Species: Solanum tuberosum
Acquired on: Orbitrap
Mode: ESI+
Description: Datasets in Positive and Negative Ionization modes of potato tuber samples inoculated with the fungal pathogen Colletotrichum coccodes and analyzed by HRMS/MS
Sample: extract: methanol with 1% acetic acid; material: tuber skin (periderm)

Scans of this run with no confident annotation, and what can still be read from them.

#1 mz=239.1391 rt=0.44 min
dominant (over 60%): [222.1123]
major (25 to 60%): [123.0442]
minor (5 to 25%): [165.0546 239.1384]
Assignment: [M+H]+ of C12H18N2O3, probably N-(3-aminopropyl)-3-(3,4-dihydroxyphenyl)propanimidic acid, NCCCNC(=O)CCc1ccc(O)c(O)c1. Class: Phenols.
Possible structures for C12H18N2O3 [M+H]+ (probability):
- 0.72 N-(3-aminopropyl)-3-(3,4-dihydroxyphenyl)propanimidic acid, NCCCNC(=O)CCc1ccc(O)c(O)c1
- 0.28 something else
Peak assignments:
- 239.1384 = C12H19N2O3+ (precursor)
- 222.1123 = C12H16NO3+
- 165.0546 = C9H9O3+ (piece *C(=O)CCc1ccc(O)c(O)c1)
- 123.0442 = C7H7O2+ (piece *Cc1ccc(O)c(O)c1)

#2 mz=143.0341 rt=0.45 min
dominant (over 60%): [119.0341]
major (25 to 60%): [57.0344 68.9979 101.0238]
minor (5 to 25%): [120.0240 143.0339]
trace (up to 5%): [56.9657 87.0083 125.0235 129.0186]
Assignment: Composition C6H7O4+; not identified further.
Peak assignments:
- 143.0339 = C6H7O4+ (precursor)
- 129.0186 = C5H5O4+
- 101.0238 = C4H5O3+
- 68.9979 = C3HO2+
- 57.0344 = C3H5O+

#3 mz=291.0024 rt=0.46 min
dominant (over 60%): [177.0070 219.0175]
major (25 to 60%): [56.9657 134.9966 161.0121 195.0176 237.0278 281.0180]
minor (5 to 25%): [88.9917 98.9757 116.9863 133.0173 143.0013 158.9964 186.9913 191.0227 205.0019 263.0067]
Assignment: Reads as calcium adduct ion (CaC8H11O9+).

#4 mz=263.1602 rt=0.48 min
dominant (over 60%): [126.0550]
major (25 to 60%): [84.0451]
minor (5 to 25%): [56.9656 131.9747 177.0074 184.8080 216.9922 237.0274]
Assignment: Fragments with one fitting formula: 84.0451 C4H6NO+. Possible markers: 84.0451 (glutamate or glutamine fragment). Candidate ion formulas, none certain: C11H23N2O5+, score 0.32.

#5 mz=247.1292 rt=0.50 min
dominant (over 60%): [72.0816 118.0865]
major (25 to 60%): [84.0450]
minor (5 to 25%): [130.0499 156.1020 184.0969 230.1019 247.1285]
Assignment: [M+H]+ of C10H18N2O5, probably gamma-glutamylvaline, CC(C)C(NC(=O)CCC(N)C(=O)O)C(=O)O. Class: Carboxylic acids and derivatives.
Possible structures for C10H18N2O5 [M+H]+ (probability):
- 0.71 gamma-glutamylvaline, CC(C)C(NC(=O)CCC(N)C(=O)O)C(=O)O
- 0.04 2-amino-5-[[(1S)-1-carboxybutyl]amino]-5-oxopentanoic acid, CCCC(NC(=O)CCC(N)C(=O)O)C(=O)O
- 0.25 something else
Peak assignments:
- 247.1285 = C10H19N2O5+ (precursor)
- 230.1019 = C10H16NO5+
- 184.0969 = C9H14NO3+
- 156.1020 = C8H14NO2+
- 130.0499 = C5H8NO3+ (piece *C(=O)CCC(N)C(=O)O)
- 118.0865 = C5H12NO2+ (piece *NC(C(=O)O)C(C)C)
- 84.0450 = C4H6NO+
- 72.0816 = C4H10N+ valine immonium

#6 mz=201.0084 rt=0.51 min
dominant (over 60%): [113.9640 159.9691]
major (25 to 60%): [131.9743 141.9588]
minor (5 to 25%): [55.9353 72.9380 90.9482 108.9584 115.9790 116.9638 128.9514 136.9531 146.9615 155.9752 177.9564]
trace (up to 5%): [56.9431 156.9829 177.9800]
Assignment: Likely inorganic or metal-containing ion.

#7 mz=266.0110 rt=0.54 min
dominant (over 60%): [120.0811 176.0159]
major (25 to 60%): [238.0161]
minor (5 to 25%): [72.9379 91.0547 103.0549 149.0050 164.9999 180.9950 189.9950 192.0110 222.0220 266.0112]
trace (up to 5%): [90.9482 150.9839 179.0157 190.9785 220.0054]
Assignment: Reads as iron adduct ion (FeC10H12NO4+).

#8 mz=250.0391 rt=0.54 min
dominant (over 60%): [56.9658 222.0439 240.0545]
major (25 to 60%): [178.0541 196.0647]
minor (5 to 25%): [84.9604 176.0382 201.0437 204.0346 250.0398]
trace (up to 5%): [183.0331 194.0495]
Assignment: Reads as calcium adduct ion (CaC10H12NO4+).

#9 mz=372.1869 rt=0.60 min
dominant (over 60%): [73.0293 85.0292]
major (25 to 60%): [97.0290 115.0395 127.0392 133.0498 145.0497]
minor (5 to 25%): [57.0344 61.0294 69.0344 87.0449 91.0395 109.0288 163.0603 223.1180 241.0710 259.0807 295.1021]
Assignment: [M+NH4]+ of C14H26O10; a weak lead is CCCOC1OC(COC2OCC(O)C(O)C2O)C(O)C(O)C1O or something close to it. Class: Organooxygen compounds.
Possible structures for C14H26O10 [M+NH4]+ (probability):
- 0.25 CCCOC1OC(COC2OCC(O)C(O)C2O)C(O)C(O)C1O
- 0.04 CC(C)OC1OC(COC2OCC(O)C(O)C2O)C(O)C(O)C1O
- 0.71 something else
Peak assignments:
- 295.1021 = C11H19O9+
- 259.0807 = C11H15O7+
- 241.0710 = C11H13O6+
- 223.1180 = C9H19O6+
- 163.0603 = C6H11O5+
- 145.0497 = C6H9O4+
- 133.0498 = C5H9O4+
- 127.0392 = C6H7O3+
- 115.0395 = C5H7O3+
- 109.0288 = C6H5O2+
- 97.0290 = C5H5O2+
- 91.0395 = C3H7O3+
- 87.0449 = C4H7O2+
- 85.0292 = C4H5O2+
- 73.0293 = C3H5O2+
- 69.0344 = C4H5O+
- 61.0294 = C2H5O2+
- 57.0344 = C3H5O+

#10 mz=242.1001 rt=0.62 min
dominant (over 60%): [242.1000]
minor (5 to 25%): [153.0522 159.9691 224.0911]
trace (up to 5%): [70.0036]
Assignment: [M+Na]+ of C9H17NO5; a weak lead is pantothenic acid, CC(C)(CO)C(O)C(=O)NCCC(=O)O or something close to it.
Possible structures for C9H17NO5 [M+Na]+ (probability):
- 0.44 pantothenic acid, CC(C)(CO)C(O)C(=O)NCCC(=O)O
- 0.56 something else
Peak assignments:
- 242.1000 = C9H17NNaO5+ (precursor)
- 224.0911 = C9H15NNaO4+
- 153.0522 = C6H10NaO3+

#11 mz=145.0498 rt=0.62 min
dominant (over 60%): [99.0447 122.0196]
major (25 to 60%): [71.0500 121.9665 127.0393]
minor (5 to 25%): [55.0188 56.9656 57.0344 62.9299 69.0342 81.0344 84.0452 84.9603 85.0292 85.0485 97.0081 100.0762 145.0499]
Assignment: Ion formula probably C6H9O4+.
Peak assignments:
- 145.0499 = C6H9O4+ (precursor)
- 127.0393 = C6H7O3+
- 99.0447 = C5H7O2+
- 85.0292 = C4H5O2+
- 81.0344 = C5H5O+
- 71.0500 = C4H7O+
- 69.0342 = C4H5O+
- 57.0344 = C3H5O+
- 55.0188 = C3H3O+

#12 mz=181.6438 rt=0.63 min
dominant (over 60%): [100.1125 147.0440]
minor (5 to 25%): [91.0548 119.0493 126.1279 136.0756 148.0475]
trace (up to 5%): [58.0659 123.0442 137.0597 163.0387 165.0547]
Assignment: Not annotated.

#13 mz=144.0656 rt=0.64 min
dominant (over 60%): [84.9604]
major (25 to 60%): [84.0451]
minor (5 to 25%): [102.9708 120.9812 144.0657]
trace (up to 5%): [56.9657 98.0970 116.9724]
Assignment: Composition C6H10NO3+; not identified further. A better scan would help confirm this. Much of the strong signal is not assigned to this ion.

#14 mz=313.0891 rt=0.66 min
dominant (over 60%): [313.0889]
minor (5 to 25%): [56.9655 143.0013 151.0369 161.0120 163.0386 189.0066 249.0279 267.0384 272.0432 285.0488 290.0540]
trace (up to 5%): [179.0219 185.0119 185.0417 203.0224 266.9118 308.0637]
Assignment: Neutral losses: C6H10O5 to 151.0369.

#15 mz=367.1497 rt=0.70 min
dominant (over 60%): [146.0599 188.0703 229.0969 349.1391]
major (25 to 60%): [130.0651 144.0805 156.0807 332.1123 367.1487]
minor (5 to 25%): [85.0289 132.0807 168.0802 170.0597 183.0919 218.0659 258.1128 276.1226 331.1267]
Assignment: [M+H]+ of C17H22N2O7; probably 1-beta-D-Glucopyranosyl-L-tryptophan, NC(Cc1cn(C2OC(CO)C(O)C(O)C2O)c2ccccc12)C(=O)O or a near isomer.
Possible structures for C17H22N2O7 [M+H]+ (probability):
- 0.30 Tryptophan 2-C-mannoside, NC(Cc1c(C2OC(CO)C(O)C(O)C2O)[nH]c2ccccc12)C(=O)O
- 0.22 1-beta-D-Glucopyranosyl-L-tryptophan, NC(Cc1cn(C2OC(CO)C(O)C(O)C2O)c2ccccc12)C(=O)O
- 0.03 O=C(O)C1Cc2c([nH]c3ccccc23)C(C(O)C(O)C(O)C(O)CO)N1
- 0.45 something else
Peak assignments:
- 367.1487 = C17H23N2O7+ (precursor)
- 349.1391 = C17H21N2O6+
- 332.1123 = C17H18NO6+
- 276.1226 = C15H18NO4+
- 258.1128 = C15H16NO3+
- 229.0969 = C13H13N2O2+
- 218.0659 = C8H12NO6+
- 188.0703 = C11H10NO2+
- 183.0919 = C12H11N2+
- 170.0597 = C11H8NO+
- 168.0802 = C12H10N+
- 156.0807 = C11H10N+
- 146.0599 = C9H8NO+
- 144.0805 = C10H10N+
- 132.0807 = C9H10N+
- 130.0651 = C9H8N+
- 85.0289 = C4H5O2+

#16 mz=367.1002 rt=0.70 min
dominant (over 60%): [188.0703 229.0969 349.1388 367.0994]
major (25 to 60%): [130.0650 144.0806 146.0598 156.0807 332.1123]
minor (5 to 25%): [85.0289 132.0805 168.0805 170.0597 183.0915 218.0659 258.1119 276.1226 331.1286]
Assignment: Reads as calcium adduct ion (CaC15H23N2O4S+).

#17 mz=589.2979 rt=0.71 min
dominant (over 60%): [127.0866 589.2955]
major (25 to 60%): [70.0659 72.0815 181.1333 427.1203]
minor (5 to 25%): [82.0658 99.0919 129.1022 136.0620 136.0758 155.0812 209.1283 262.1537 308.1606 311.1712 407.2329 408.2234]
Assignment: Fragments with one fitting formula: 99.0919 C5H11N2+, 82.0658 C5H8N+, 72.0815 C4H10N+, 70.0659 C4H8N+. Possible markers: 70.0659 (proline immonium).

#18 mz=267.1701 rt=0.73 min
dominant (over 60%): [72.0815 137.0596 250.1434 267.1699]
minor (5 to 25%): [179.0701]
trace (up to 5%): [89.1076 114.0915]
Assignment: [M+H]+ of C14H22N2O3, probably COc1cc(CCC(=O)NCCCCN)ccc1O. Class: Phenols.
Possible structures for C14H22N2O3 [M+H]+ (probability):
- 0.77 COc1cc(CCC(=O)NCCCCN)ccc1O
- 0.23 something else
Peak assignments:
- 267.1699 = C14H23N2O3+ (precursor)
- 250.1434 = C14H20NO3+
- 179.0701 = C10H11O3+ (piece *C(=O)CCc1ccc(O)c(OC)c1)
- 137.0596 = C8H9O2+ (piece *Cc1ccc(O)c(OC)c1)
- 89.1076 = C4H13N2+ (piece *NCCCCN)
- 72.0815 = C4H10N+ (piece *CCCCN)

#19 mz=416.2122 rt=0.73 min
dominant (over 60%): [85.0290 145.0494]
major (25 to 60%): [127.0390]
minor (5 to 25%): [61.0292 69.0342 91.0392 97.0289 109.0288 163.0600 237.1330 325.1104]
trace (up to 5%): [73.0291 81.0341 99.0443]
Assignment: [M+NH4]+ of C16H30O11; a weak lead is CCCCOC1OC(CO)C(OC2OC(CO)C(O)C(O)C2O)C(O)C1O or something close to it.
Possible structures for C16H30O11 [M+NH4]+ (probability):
- 0.34 CCCCOC1OC(CO)C(OC2OC(CO)C(O)C(O)C2O)C(O)C1O
- 0.66 something else
Peak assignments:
- 237.1330 = C10H21O6+
- 163.0600 = C6H11O5+
- 145.0494 = C6H9O4+
- 127.0390 = C6H7O3+
- 109.0288 = C6H5O2+
- 97.0289 = C5H5O2+
- 91.0392 = C3H7O3+
- 85.0290 = C4H5O2+
- 81.0341 = C5H5O+
- 73.0291 = C3H5O2+
- 69.0342 = C4H5O+
- 61.0292 = C2H5O2+

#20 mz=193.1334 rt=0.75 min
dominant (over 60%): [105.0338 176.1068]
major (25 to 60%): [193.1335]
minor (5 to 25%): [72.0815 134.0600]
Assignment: Tentatively Aminobutyl benzamide, NCCCCNC(=O)c1ccccc1 (C11H16N2O, [M+H]+). Class: Benzene and substituted derivatives.
Possible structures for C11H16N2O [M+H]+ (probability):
- 0.68 Aminobutyl benzamide, NCCCCNC(=O)c1ccccc1
- 0.32 something else
Peak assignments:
- 193.1335 = C11H17N2O+ (precursor)
- 176.1068 = C11H14NO+
- 134.0600 = C8H8NO+
- 105.0338 = C7H5O+
- 72.0815 = C4H10N+

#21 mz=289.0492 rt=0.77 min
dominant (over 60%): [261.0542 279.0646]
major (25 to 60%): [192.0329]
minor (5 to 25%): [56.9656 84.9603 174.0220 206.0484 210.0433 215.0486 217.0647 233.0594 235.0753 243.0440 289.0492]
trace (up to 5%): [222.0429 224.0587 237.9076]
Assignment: Neutral losses: CO to 261.0542, C2H2O3 to 215.0486.

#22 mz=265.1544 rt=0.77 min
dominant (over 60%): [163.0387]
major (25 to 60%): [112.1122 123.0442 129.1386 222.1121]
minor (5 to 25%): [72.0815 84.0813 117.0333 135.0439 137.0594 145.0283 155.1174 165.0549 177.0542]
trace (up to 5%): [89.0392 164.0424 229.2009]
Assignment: C14H21N2O3+; most likely C14H20N2O3 as [M+H]+. No structure assigned.
Possible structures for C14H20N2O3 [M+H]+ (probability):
- 0.15 N-(5-aminopentyl)-3-(3,4-dihydroxyphenyl)prop-2-enamide, NCCCCCNC(=O)C=Cc1ccc(O)c(O)c1 (in silico)
- 0.85 something else
Peak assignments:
- 222.1121 = C12H16NO3+
- 177.0542 = C10H9O3+
- 165.0549 = C9H9O3+
- 163.0387 = C9H7O3+
- 155.1174 = C8H15N2O+
- 145.0283 = C9H5O2+
- 137.0594 = C8H9O2+
- 135.0439 = C8H7O2+
- 129.1386 = C7H17N2+
- 123.0442 = C7H7O2+
- 117.0333 = C8H5O+
- 112.1122 = C7H14N+
- 84.0813 = C5H10N+
- 72.0815 = C4H10N+

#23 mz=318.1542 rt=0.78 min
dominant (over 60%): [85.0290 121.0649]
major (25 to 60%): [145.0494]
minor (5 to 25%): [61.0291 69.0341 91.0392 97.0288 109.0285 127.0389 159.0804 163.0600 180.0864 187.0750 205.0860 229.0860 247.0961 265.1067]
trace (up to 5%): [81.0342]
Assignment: [M+NH4]+ of C14H20O7; a weak lead is Salidroside, OCC1OC(OCCc2ccc(O)cc2)C(O)C(O)C1O or something close to it. Class: Organooxygen compounds.
Possible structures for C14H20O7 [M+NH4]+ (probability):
- 0.69 Salidroside, OCC1OC(OCCc2ccc(O)cc2)C(O)C(O)C1O
- 0.09 OCCc1ccc(OC2OC(CO)C(O)C(O)C2O)cc1
- 0.22 something else
Peak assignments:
- 265.1067 = C14H17O5+
- 247.0961 = C14H15O4+
- 229.0860 = C14H13O3+
- 205.0860 = C12H13O3+
- 187.0750 = C12H11O2+
- 180.0864 = C6H14NO5+
- 163.0600 = C6H11O5+
- 159.0804 = C11H11O+
- 145.0494 = C6H9O4+
- 127.0389 = C6H7O3+
- 121.0649 = C8H9O+
- 109.0285 = C6H5O2+
- 97.0288 = C5H5O2+
- 91.0392 = C3H7O3+
- 85.0290 = C4H5O2+
- 81.0342 = C5H5O+
- 69.0341 = C4H5O+
- 61.0291 = C2H5O2+

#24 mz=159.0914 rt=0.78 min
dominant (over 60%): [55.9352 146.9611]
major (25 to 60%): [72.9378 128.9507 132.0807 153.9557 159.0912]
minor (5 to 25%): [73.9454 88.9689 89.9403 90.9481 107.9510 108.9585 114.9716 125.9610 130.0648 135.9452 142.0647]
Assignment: Likely inorganic or metal-containing ion.

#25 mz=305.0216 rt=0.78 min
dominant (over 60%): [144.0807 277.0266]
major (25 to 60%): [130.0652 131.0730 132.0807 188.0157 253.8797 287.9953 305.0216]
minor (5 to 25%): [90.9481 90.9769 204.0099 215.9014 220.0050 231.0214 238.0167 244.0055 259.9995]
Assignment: Reads as iron adduct ion (FeC12H13N2O4+).
